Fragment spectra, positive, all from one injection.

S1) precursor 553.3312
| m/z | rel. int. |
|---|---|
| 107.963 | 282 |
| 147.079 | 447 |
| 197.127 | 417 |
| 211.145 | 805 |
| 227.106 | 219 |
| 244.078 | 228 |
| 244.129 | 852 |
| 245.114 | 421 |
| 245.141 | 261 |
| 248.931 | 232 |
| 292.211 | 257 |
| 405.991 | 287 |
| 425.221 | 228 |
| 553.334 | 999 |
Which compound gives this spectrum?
Ion formula probably C26H45N6O7+. A better scan would help confirm this. Confidence 0.71. Elutes at 135 s.
Structure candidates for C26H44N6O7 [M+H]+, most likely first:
- CC(C)CC(N)C(=O)N1CCCC1C(=O)NC(C(=O)N1CCCC1C(=O)NC(CCC(N)=O)C(=O)O)C(C)C: 0.24
- not listed: 0.76
Fragment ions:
- 553.334 = C26H45N6O7+ (precursor)
- 425.221 = C23H29N4O4+
- 245.141 = C13H17N4O+
- 244.129 = C10H18N3O4+
- 244.078 = C10H14NO6+
- 227.106 = C15H15O2+
- 197.127 = C10H17N2O2+
- 147.079 = C10H11O+

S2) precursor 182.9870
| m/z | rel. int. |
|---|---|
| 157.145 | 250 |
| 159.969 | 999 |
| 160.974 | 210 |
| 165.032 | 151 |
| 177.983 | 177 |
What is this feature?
Ion formula probably C9H4NaOS+. Much of the strong signal is not assigned to this ion. Elutes at 274 s.

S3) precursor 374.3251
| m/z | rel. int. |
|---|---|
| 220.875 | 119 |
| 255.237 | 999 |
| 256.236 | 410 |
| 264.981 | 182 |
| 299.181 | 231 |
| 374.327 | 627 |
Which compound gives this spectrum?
Ion formula probably C21H44NO4+. A better scan would help confirm this. Much of the strong signal is not assigned to this ion. Elutes at 338 s.

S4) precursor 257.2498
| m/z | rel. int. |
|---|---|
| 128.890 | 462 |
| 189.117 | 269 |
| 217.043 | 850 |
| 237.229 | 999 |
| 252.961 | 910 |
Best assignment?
Ion formula probably C16H33O2+. A better scan would help confirm this. Elutes at 424 s.

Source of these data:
Source: Staphylococcus aureus
Acquired on: maXis
Preparation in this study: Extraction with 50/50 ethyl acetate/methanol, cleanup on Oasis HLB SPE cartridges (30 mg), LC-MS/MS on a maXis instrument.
Material: bacterial isolate extract
Clinical group: atopic dermatitis
Extract: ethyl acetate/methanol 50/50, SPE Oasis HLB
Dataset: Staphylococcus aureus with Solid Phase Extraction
